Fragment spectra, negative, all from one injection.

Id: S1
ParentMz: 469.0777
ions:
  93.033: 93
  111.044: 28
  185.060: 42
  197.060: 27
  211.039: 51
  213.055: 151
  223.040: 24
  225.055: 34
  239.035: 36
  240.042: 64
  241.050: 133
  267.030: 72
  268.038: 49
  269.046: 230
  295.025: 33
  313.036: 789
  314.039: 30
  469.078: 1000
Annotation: Best ion formula, uncertain: C23H17O11-. Collision energy 27.5.
Assigned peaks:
  211.039: C13H7O3-
  213.055: C13H9O3-
  225.055: C14H9O3-
  241.050: C14H9O4-
  269.046: C15H9O5-
  313.036: C16H9O7- (loss of C7H8O4)
  469.078: precursor

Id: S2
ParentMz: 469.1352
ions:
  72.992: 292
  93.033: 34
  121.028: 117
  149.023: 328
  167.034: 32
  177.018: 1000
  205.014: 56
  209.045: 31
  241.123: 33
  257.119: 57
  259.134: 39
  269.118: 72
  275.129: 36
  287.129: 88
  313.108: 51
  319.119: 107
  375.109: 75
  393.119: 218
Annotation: Best ion formula, uncertain: C21H25O12-. Collision energy 27.5.

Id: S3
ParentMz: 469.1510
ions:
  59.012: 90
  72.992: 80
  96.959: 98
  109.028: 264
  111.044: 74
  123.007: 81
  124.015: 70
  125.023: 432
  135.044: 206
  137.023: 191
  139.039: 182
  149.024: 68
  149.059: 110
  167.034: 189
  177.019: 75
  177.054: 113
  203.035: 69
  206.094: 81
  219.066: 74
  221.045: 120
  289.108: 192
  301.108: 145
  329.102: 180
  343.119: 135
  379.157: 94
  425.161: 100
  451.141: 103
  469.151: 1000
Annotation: Tentative formulas, best first: C26H21N4O5- (score 0.12, explains 87%). Losses from the precursor: H2O to 451.141, CO2 to 425.161. Collision energy 27.5.

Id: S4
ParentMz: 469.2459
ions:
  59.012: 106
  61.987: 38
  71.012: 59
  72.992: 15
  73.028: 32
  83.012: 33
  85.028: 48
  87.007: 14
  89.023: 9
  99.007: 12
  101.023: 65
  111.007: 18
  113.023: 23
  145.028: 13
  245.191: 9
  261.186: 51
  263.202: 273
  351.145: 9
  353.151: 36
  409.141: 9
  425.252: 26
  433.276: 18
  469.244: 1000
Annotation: Tentative formulas, best first: C25H33N4O5- (score 0.19, explains 84%). Collision energy 27.5.

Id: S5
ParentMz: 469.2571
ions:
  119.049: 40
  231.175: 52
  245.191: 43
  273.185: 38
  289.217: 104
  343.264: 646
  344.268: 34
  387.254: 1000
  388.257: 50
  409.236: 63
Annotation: Unassigned. Collision energy 27.5.

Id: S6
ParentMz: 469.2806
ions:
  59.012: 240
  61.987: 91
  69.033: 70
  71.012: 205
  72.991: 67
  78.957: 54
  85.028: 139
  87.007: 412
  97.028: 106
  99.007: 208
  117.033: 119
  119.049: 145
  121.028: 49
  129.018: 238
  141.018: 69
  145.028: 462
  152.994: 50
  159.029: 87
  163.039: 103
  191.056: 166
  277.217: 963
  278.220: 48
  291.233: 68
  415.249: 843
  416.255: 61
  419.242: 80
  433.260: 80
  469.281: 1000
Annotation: Best ion formula, uncertain: C25H41O8-. Collision energy 27.5.

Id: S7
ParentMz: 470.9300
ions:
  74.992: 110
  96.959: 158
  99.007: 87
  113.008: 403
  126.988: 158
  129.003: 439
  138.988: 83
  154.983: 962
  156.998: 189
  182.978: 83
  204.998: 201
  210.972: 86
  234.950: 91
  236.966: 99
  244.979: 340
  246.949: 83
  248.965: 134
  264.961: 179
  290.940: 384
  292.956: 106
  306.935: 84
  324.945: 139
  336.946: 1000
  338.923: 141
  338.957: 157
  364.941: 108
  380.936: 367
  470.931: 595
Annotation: Likely inorganic or metal-containing ion. Collision energy 27.5.

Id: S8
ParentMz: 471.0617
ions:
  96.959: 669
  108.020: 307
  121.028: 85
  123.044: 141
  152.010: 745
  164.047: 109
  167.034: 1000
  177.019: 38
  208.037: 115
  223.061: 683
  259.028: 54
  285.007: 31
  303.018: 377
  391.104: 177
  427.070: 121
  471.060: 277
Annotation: Tentative formulas, best first: C20H15N4O8S- (score 0.26, explains 80%). Fragments with one fitting formula: 108.020 C4H2N3O-. Collision energy 27.5.

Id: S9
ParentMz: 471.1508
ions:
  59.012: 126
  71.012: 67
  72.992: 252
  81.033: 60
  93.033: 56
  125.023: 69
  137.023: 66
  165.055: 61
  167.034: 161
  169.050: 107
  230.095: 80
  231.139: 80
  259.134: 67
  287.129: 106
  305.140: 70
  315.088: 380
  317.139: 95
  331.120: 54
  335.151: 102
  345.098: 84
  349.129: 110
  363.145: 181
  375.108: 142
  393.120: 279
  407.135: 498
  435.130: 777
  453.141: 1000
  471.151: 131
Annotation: Best ion formula, uncertain: C21H27O12-. Collision energy 27.5.
Assigned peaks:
  169.050: C8H9O4-
  231.139: C15H19O2-
  259.134: C16H19O3-
  287.129: C17H19O4- (loss of C4H8O8)
  305.140: C17H21O5- (loss of C4H6O7)
  317.139: C18H21O5- (loss of C3H6O7)
  331.120: C18H19O6- (loss of C3H8O6)
  335.151: C18H23O6- (loss of C3H4O6)
  345.098: C18H17O7- (loss of C3H10O5)
  349.129: C18H21O7- (loss of C3H6O5)
  363.145: C19H23O7- (loss of C2H4O5)
  375.108: C19H19O8- (loss of C2H8O4)
  393.120: C19H21O9- (loss of C2H6O3)
  407.135: C20H23O9- (loss of CH2O2 + H2O)
  435.130: C21H23O10- (loss of 2 H2O)
  453.141: C21H25O11- (loss of H2O)
  471.151: precursor
Possible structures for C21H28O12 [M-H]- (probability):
  CC1=CC2OC3C(O)CC(C)(C34CO4)C2(COC2OC(C(=O)O)C(O)C(O)C2O)C(O)C1=O (0.21)
  not listed (0.79)

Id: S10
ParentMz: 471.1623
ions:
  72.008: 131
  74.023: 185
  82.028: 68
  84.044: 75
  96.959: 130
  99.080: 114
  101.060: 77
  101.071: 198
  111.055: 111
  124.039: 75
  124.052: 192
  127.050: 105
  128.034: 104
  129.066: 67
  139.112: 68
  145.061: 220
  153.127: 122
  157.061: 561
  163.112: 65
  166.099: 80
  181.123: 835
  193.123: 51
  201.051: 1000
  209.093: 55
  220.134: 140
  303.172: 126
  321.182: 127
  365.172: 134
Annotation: Fragments with one fitting formula: 166.099 C8H12N3O-, 124.052 C5H6N3O-. Collision energy 27.5.

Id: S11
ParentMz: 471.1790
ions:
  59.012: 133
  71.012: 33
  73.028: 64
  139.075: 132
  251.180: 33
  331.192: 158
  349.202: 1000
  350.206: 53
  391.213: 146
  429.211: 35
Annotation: Best ion formula, uncertain: C23H32ClO8-. Collision energy 27.5.
Assigned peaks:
  331.192: C20H27O4- (loss of C3H5ClO4)
  349.202: C20H29O5- (loss of C3H3ClO3)
  391.213: C22H31O6- (loss of CHClO2)

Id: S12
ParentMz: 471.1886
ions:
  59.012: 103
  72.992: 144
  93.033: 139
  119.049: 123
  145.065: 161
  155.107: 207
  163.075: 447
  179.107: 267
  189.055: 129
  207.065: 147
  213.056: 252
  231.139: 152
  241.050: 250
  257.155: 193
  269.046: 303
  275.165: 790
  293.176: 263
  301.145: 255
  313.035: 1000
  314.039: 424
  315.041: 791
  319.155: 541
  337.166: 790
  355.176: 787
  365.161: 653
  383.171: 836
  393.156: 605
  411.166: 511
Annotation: Tentative formulas, best first: C23H27N4O7- (score 0.20, explains 84%). Collision energy 27.5.

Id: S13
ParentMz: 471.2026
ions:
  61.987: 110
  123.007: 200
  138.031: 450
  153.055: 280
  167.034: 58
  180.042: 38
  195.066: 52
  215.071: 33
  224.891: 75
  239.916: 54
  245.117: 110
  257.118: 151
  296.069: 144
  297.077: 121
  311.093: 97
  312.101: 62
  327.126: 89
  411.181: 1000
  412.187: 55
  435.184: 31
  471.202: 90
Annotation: Best ion formula, uncertain: C26H31O8-. Collision energy 27.5.
Assigned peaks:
  195.066: C10H11O4-
  257.118: C16H17O3-
  296.069: C17H12O5-•
  297.077: C17H13O5- (loss of C9H18O3)
  311.093: C18H15O5- (loss of C8H16O3)
  411.181: C24H27O6- (loss of C2H4O2)
  471.202: precursor

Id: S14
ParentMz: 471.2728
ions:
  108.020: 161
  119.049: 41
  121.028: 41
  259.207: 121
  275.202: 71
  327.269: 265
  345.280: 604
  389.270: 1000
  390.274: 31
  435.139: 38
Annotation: Tentative formulas, best first: C24H35N6O4- (score 0.14, explains 87%). Fragments with one fitting formula: 108.020 C4H2N3O-. Collision energy 27.5.

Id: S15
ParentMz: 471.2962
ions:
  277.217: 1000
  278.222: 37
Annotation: Ion C25H43O8-, likely [M-H]- of C25H44O8; structure open. Collision energy 27.5.
Assigned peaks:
  277.217: C18H29O2- (loss of C7H14O6)

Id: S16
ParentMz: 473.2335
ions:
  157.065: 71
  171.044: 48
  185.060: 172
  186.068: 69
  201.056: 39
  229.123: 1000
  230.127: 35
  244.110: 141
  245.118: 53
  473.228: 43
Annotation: Best ion formula, uncertain: C30H33O5-. Collision energy 27.5.
Assigned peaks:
  229.123: C15H17O2-
  244.110: C15H16O3-•
  245.118: C15H17O3-

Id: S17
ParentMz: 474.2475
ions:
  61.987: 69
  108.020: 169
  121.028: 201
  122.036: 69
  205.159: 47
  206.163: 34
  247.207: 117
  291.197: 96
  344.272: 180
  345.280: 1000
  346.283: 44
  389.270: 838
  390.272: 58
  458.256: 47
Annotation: Fragments with one fitting formula: 122.036 C5H4N3O-, 108.020 C4H2N3O-. Collision energy 27.5.

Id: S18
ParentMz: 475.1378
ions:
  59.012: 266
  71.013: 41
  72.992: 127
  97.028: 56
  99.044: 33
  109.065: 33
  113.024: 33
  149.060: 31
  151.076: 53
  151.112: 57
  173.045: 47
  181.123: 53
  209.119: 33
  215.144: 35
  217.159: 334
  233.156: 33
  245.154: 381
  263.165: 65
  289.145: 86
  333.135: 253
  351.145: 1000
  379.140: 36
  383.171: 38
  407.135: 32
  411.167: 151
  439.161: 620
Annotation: Best ion formula, uncertain: C21H28ClO10-. Collision energy 27.5.
Assigned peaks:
  151.076: C9H11O2-
  173.045: C7H9O5-
  181.123: C11H17O2-
  217.159: C15H21O-
  245.154: C16H21O2-
  263.165: C16H23O3-
  289.145: C17H21O4- (loss of C4H7ClO6)
  333.135: C18H21O6- (loss of C3H7ClO4)
  351.145: C18H23O7- (loss of C3H5ClO3)
  411.167: C20H27O9- (loss of CHClO)
  439.161: C21H27O10- (loss of HCl)

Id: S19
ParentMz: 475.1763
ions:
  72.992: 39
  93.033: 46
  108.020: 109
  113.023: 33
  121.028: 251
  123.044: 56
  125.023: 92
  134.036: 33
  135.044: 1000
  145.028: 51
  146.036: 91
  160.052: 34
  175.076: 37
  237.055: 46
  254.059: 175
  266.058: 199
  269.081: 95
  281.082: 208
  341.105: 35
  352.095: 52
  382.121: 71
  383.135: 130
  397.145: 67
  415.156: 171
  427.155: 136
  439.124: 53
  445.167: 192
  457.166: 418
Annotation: Best ion formula, uncertain: C28H27O7-. Collision energy 27.5.
Assigned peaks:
  254.059: C15H10O4-•
  266.058: C16H10O4-•
  269.081: C16H13O4-
  281.082: C17H13O4- (loss of C11H14O3)
  397.145: C26H21O4- (loss of C2H6O3)
  415.156: C26H23O5- (loss of C2H4O2)
  427.155: C27H23O5- (loss of CH4O2)
  445.167: C27H25O6- (loss of CH2O)
  457.166: C28H25O6- (loss of H2O)

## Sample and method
Species named by the depositors: Ginkgo biloba
Mass spectrometer: Q Exactive
Study: Reference metabolome of Ginkgo biloba, several tissues, redundant spectra removed
